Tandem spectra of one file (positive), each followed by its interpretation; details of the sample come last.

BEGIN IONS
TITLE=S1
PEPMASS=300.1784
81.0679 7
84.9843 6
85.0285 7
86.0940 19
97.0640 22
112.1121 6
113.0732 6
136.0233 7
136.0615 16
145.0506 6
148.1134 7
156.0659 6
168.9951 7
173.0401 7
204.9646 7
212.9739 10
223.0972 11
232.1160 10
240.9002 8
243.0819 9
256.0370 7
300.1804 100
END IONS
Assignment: Mass differences fit C5H8 to 232.1160. Ion formula probably C15H26NO5+. This scan alone may not settle the call. Eluted at 228 s.

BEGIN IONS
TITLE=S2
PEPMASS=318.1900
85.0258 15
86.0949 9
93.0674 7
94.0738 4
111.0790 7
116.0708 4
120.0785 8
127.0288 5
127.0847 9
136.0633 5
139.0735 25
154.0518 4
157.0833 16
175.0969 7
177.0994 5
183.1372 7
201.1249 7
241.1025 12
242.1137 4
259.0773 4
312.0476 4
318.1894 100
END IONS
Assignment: Main product ions: 201.1249 C14H17O+, 139.0735 C8H11O2+, 111.0790 C7H11O+, 86.0949 C5H12N+. Ion formula probably C15H28NO6+. Eluted at 229 s.

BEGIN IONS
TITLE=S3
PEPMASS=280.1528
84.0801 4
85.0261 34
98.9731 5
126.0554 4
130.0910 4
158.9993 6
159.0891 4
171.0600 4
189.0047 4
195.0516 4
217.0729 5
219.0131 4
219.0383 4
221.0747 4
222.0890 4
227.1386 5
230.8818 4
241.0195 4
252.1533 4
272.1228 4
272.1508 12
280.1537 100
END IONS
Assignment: Small ions: 126.0554 C6H8NO2+, 84.0801 C5H10N+. Eluted at 229 s.

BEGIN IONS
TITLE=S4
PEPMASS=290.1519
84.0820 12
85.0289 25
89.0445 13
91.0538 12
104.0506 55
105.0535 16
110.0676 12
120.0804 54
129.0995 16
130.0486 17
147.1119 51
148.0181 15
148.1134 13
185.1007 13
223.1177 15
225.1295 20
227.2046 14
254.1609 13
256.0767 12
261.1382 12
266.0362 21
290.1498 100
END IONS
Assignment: Small ions: 120.0804 C8H10N+, 91.0538 C7H7+, 85.0289 C4H5O2+. Eluted at 230 s.

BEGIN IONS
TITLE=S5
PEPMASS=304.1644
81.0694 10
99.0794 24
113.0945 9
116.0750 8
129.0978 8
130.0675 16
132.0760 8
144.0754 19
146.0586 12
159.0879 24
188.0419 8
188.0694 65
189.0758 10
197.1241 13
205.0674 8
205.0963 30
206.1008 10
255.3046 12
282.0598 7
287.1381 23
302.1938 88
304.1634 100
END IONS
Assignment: Mass differences fit NH3 to 287.1381. Fragments: 287.1381 C16H19N2O3+, 205.0963 C11H13N2O2+, 188.0694 C11H10NO2+, 146.0586 C9H8NO+, 144.0754 C5H10N3O2+, 99.0794 C6H11O+. Ion formula probably C16H22N3O3+. Eluted at 231 s.

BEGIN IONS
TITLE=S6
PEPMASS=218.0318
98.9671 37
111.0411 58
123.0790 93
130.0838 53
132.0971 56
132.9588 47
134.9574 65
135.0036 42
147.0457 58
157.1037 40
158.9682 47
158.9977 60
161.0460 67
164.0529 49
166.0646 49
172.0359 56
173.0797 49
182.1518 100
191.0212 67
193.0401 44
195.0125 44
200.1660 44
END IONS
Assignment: Mass differences fit HCN to 191.0212. Eluted at 231 s.

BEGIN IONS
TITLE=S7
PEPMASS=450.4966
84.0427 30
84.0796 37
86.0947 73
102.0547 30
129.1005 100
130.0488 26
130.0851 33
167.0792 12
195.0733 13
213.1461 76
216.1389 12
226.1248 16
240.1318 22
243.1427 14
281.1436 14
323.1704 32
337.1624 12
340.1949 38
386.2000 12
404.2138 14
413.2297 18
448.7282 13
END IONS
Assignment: Small ions: 130.0488 C5H8NO3+, 102.0547 C4H8NO2+, 86.0947 C5H12N+, 84.0796 C5H10N+. Eluted at 233 s.

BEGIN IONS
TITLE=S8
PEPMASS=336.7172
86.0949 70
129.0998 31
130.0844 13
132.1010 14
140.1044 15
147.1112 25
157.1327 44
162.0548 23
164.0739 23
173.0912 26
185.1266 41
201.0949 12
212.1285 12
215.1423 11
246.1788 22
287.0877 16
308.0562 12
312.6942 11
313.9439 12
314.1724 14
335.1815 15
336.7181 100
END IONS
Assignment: Small ions: 86.0949 C5H12N+. Eluted at 233 s.

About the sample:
Sample origin: Mus musculus
Acquired on: maXis
Study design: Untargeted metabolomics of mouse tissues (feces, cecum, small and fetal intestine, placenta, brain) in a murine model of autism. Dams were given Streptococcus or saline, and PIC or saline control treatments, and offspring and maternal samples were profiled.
Project: CalTech murine model autism study
Keywords: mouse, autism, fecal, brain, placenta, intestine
